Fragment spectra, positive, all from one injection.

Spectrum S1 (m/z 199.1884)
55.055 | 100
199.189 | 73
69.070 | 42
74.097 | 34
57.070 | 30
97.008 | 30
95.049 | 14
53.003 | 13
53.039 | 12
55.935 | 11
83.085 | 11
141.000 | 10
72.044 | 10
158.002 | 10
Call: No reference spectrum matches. No confident formula. Small ions: 74.097 C4H12N+. tR 6.9 min.

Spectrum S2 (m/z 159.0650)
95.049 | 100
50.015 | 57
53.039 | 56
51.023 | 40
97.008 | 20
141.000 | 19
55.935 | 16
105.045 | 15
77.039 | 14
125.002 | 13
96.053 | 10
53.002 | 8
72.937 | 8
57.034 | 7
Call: C7H11O4+; most likely C7H10O4 as [M+H]+. No structure assigned. tR 6.9 min.
Peaks:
- 50.015 = C4H2+•
- 51.023 = C4H3+
- 53.002 = C3HO+
- 53.039 = C4H5+
- 57.034 = C3H5O+
- 77.039 = C6H5+ loss of CH6O4
- 95.049 = C6H7O+ loss of CH2O2 + H2O

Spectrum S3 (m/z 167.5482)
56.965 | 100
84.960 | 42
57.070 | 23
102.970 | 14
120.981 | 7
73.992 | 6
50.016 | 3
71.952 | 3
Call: Likely inorganic or metal-containing ion. tR 6.9 min.

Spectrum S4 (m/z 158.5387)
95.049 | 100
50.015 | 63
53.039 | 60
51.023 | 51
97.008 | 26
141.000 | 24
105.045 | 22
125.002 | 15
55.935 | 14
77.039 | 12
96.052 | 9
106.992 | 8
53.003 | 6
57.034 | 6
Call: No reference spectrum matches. No confident formula. tR 6.9 min.

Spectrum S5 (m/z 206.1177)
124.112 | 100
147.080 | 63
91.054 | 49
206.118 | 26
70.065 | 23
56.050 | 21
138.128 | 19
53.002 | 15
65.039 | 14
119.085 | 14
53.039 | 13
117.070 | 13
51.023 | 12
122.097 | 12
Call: Ion formula probably C12H16NO2+. This scan alone may not settle the call. tR 6.9 min.
Peaks:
- 51.023 = C4H3+
- 53.002 = C3HO+
- 53.039 = C4H5+
- 56.050 = C3H6N+
- 65.039 = C5H5+
- 70.065 = C4H8N+
- 91.054 = C7H7+
- 117.070 = C9H9+ loss of C3H7NO2
- 119.085 = C9H11+ loss of C3H5NO2
- 122.097 = C8H12N+ loss of C4H4O2
- 124.112 = C8H14N+ loss of C4H2O2
- 147.080 = C10H11O+ loss of C2H5NO
- 206.118 = precursor

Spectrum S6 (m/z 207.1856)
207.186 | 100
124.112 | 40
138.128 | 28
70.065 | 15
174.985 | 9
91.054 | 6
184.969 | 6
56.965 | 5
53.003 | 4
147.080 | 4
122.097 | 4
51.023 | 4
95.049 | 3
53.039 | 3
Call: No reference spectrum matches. Formula candidates: C13H23N2+ (62% of fragment height). Small ions: 138.128 C9H16N+, 124.112 C8H14N+, 122.097 C8H12N+, 91.054 C7H7+, 70.065 C4H8N+, 53.039 C4H5+, 51.023 C4H3+. Possible markers: 70.065 (proline immonium). tR 6.9 min.

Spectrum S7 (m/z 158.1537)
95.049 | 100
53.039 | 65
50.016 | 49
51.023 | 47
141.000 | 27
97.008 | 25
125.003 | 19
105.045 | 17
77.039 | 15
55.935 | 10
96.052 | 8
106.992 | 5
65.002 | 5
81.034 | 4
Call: Ion formula probably C9H20NO+. This spectrum alone may not be enough to confirm it. Some main peaks are unassigned, so the spectrum may be mixed. tR 6.9 min.

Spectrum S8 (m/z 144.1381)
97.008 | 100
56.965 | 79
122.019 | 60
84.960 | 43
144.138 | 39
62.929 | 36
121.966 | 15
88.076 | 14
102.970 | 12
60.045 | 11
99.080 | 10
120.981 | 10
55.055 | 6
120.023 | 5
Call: The ion is C8H18NO+. This scan alone may not settle the call. Some main peaks are unassigned, so the spectrum may be mixed. tR 6.9 min.

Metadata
Sample origin: Homo sapiens
MS platform: Q Exactive
Study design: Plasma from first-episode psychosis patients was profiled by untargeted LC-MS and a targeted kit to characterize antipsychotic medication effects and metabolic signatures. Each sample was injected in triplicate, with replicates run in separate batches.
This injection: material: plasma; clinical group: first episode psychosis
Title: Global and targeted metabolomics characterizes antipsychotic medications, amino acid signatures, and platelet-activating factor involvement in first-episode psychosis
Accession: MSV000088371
